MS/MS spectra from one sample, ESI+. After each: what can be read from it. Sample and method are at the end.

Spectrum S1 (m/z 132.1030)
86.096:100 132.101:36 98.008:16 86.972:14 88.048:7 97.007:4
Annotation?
Likely formula C6H13NO2 ([M+H]+, ion C6H14NO2+). Class: Carboxylic acids and derivatives. It comes off at 6.1 min.
Ranked candidates for C6H13NO2 [M+H]+: Leucine, CC(C)CC(N)C(=O)O (0.36); other (0.64)
Annotated peaks: 132.101 = precursor; 86.096 = C5H12N+ (loss of CH2O2)

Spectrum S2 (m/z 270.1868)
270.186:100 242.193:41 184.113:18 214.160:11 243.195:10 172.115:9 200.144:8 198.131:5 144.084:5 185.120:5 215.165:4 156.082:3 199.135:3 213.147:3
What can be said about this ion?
Likely formula C18H23NO ([M+H]+, ion C18H24NO+). It comes off at 4.7 min.
Annotated peaks: 270.186 = precursor; 242.193 = C17H24N+ (loss of CO); 214.160 = C15H20N+ (loss of C3H4O); 200.144 = C14H18N+ (loss of C4H6O); 184.113 = C13H14N+ (loss of C5H10O); 156.082 = C11H10N+ (loss of C7H14O)

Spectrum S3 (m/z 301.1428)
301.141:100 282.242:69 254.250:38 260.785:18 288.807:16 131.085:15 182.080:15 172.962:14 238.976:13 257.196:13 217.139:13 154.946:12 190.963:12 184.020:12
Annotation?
The ion is C16H22NaO4+. This ion alone may not settle the call. Much of the strong signal is not assigned to this ion. It comes off at 4.7 min.

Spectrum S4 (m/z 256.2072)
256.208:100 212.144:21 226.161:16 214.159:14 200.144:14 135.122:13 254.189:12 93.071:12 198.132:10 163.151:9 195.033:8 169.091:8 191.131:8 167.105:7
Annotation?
Ion formula probably C18H26N+. It comes off at 4.5 min.

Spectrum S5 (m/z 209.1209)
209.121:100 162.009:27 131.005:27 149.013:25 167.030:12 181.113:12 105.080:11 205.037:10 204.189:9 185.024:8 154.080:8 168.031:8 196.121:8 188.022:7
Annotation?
No annotation. It comes off at 5.8 min.

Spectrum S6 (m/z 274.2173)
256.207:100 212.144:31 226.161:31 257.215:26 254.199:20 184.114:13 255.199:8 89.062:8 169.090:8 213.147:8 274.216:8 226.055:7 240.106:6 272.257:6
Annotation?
Likely formula C18H27NO ([M+H]+, ion C18H28NO+). It comes off at 4.5 min.
Annotated peaks: 274.216 = precursor; 256.207 = C18H26N+ (loss of H2O); 226.161 = C16H20N+ (loss of C2H8O); 212.144 = C15H18N+ (loss of C3H10O)

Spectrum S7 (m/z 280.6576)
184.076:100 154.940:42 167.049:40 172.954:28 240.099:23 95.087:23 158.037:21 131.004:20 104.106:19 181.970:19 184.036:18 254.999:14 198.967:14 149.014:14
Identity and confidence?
No confident match or formula. It comes off at 4.3 min.

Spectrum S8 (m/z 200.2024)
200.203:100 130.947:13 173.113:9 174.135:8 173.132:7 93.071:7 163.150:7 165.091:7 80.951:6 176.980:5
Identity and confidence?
Ion formula probably C12H26NO+. A better scan would help confirm this. It comes off at 5.1 min.

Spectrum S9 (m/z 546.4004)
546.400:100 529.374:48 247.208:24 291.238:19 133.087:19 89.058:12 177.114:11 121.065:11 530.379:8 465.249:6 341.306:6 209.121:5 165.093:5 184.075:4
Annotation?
Tentatively CCCCCCCCCc1ccc(OCCOCCOCCOCCOCCOCCOCCO)cc1 or a related isomer (C29H52O8, [M+NH4]+). It comes off at 5.0 min.
Ranked candidates for C29H52O8 [M+NH4]+: CCCCCCC(C)(C)c1ccc(OCCOCCOCCOCCOCCOCCOCCO)cc1 (0.21); CCCCCCCCCc1ccc(OCCOCCOCCOCCOCCOCCOCCO)cc1 (0.12); other (0.67)
Annotated peaks: 546.400 = precursor; 529.374 = C29H53O8+ (loss of NH3); 341.306 = C21H41O3+; 247.208 = C17H27O+; 165.093 = C10H13O2+; 121.065 = C8H9O+

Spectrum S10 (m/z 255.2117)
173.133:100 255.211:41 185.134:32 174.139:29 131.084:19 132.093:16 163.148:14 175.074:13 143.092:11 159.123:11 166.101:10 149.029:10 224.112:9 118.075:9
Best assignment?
Ion formula probably C19H27+. It comes off at 5.0 min.
Annotated peaks: 255.211 = precursor; 185.134 = C14H17+ (loss of C5H10); 173.133 = C13H17+ (loss of C6H10); 163.148 = C12H19+ (loss of C7H8)

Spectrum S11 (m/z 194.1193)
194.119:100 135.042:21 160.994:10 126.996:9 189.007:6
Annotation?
Ion formula probably C11H16NO2+. A better scan would help confirm this. It comes off at 5.4 min.

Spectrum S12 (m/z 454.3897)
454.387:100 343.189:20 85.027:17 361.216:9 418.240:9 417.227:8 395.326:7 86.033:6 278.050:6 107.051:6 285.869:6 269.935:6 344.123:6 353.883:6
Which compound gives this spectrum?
Small ions: 107.051 C7H7O+. It comes off at 5.8 min.

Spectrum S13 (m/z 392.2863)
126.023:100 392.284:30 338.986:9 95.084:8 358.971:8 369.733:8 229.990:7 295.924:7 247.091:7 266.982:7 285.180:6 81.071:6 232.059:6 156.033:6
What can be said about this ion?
Tentatively Tau-C18:0, CCCCCCCCCCCCCCCCCC(=O)NCCS(=O)(=O)O or a related isomer (C20H41NO4S, [M+H]+). Class: Fatty Acyls. It comes off at 5.6 min.
Ranked candidates for C20H41NO4S [M+H]+: Tau-C18:0, CCCCCCCCCCCCCCCCCC(=O)NCCS(=O)(=O)O (0.43); other (0.57)
Annotated peaks: 392.284 = precursor; 156.033 = C3H10NO4S+; 126.023 = C2H8NO3S+; 81.071 = C6H9+

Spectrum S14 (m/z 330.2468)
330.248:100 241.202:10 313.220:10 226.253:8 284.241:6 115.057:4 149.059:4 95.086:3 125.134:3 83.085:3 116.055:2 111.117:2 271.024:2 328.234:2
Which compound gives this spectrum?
Ion formula probably C18H36NO2S+. It comes off at 4.7 min.

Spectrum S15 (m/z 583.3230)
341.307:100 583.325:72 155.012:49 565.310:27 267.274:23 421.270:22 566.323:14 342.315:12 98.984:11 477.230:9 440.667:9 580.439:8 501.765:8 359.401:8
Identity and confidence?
Mass differences fit C6H10O5 to 421.270. It comes off at 4.9 min.

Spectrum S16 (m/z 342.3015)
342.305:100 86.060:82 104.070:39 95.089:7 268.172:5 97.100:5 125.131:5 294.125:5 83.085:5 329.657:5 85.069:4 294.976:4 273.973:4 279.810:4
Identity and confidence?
Tentatively GABA-C16:0, CCCCCCCCCCCCCCCC(=O)NCCCC(=O)O or a related isomer (C20H39NO3, [M+H]+). It comes off at 5.7 min.
Ranked candidates for C20H39NO3 [M+H]+: GABA-C16:0, CCCCCCCCCCCCCCCC(=O)NCCCC(=O)O (0.22); other (0.78)
Annotated peaks: 342.305 = precursor; 104.070 = C4H10NO2+; 97.100 = C7H13+; 86.060 = C4H8NO+; 83.085 = C6H11+

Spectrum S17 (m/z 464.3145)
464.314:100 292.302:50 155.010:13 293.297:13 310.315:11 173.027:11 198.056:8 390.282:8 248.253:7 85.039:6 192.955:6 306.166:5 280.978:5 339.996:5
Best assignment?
A weak lead: LPE O-18:2, C23H46NO6P, [M+H]+. It comes off at 4.5 min.
Annotated peaks: 464.314 = precursor; 390.282 = C20H41NO4P+ (loss of C3H6O2); 292.302 = C20H38N+ (loss of C3H9O6P); 155.010 = C3H8O5P+

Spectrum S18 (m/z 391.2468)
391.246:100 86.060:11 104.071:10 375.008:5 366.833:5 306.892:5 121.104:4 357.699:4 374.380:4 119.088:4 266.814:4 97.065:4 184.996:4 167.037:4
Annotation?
Small ions: 104.071 C4H10NO2+, 86.060 C4H8NO+. It comes off at 5.3 min.

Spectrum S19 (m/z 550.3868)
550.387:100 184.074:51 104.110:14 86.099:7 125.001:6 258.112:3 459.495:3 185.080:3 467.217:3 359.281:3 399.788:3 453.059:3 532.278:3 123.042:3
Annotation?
Likely formula C28H56NO7P ([M+H]+, ion C28H57NO7P+). Class: Glycerophospholipids. It comes off at 5.2 min.
Annotated peaks: 550.387 = precursor; 184.074 = C5H15NO4P+; 125.001 = C2H6O4P+

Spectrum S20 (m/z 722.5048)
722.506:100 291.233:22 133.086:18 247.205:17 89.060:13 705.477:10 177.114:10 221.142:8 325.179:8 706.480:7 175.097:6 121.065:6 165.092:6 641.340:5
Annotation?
Ion formula probably C37H72NO12+. Class: Phenol ethers. It comes off at 4.9 min.
Annotated peaks: 722.506 = precursor; 706.480 = C36H68NO12+ (loss of CH4); 705.477 = C37H69O12+ (loss of NH3); 291.233 = C19H31O2+; 177.114 = C8H17O4+; 175.097 = C8H15O4+; 165.092 = C10H13O2+; 133.086 = C6H13O3+; 121.065 = C8H9O+; 89.060 = C4H9O2+

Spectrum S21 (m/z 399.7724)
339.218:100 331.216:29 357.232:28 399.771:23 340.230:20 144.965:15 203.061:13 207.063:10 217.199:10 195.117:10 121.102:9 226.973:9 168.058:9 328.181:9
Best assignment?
Small ions: 121.102 C9H13+. It comes off at 5.5 min.

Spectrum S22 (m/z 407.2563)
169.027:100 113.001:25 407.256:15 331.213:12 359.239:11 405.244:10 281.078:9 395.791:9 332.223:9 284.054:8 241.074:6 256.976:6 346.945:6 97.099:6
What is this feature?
Ion formula probably C20H40O6P+. This ion alone may not settle the call. It comes off at 5.2 min.
Annotated peaks: 407.256 = precursor; 359.239 = C19H36O4P+ (loss of CH4O2); 169.027 = C4H10O5P+; 113.001 = CH6O4P+

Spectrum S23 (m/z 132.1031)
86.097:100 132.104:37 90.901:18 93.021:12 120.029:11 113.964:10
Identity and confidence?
Likely formula C6H13NO2 ([M+H]+, ion C6H14NO2+). Class: Carboxylic acids and derivatives. It comes off at 4.8 min.
Ranked candidates for C6H13NO2 [M+H]+: Isoleucine, CCC(C)C(N)C(=O)O (0.17); Leucine, CC(C)CC(N)C(=O)O (0.04); other (0.79)
Annotated peaks: 86.097 = C5H12N+ (loss of CH2O2)

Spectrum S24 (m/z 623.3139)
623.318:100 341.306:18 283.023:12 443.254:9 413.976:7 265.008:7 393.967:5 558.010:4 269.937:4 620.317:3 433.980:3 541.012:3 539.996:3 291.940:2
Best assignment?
Ion formula probably C27H53NaO12P+. A better scan would help confirm this. It comes off at 4.8 min.

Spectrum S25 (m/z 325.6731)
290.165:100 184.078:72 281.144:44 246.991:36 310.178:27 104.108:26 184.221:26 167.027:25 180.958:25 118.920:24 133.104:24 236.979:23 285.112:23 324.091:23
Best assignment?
Small ions: 104.108 C5H14NO+. Often a marker: 104.108 (choline); isomers are possible. It comes off at 4.3 min.

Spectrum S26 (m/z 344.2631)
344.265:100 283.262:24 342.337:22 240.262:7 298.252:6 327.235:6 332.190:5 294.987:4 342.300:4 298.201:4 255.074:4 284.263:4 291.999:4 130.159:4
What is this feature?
Small ions: 130.159 C8H20N+. It comes off at 5.4 min.

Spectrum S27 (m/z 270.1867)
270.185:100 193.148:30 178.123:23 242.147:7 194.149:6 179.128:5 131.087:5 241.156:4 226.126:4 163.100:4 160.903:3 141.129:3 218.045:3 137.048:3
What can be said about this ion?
Likely formula C18H23NO ([M+H]+, ion C18H24NO+). It comes off at 4.3 min.
Annotated peaks: 270.185 = precursor; 178.123 = C11H16NO+ (loss of C7H8); 141.129 = C9H17O+ (loss of C9H7N); 131.087 = C10H11+ (loss of C8H13NO)

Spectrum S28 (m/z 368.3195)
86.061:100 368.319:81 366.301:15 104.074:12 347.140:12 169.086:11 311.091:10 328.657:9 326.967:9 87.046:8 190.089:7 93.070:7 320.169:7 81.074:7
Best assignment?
Ion formula probably C22H42NO3+. It comes off at 6.0 min.
Annotated peaks: 368.319 = precursor; 169.086 = C9H13O3+ (loss of C13H29N); 93.070 = C7H9+; 87.046 = C4H7O2+; 86.061 = C4H8NO+

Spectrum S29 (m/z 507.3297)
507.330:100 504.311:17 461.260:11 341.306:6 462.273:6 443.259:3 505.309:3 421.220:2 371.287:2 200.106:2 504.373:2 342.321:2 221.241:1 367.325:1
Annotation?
Mass differences fit C2H7N to 462.273. It comes off at 4.9 min.

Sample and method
Sample origin: Mus musculus
MS platform: Bruker impact HD (Q-TOF)
Material: fetal brain
Time: embryonic day 17.5
Title: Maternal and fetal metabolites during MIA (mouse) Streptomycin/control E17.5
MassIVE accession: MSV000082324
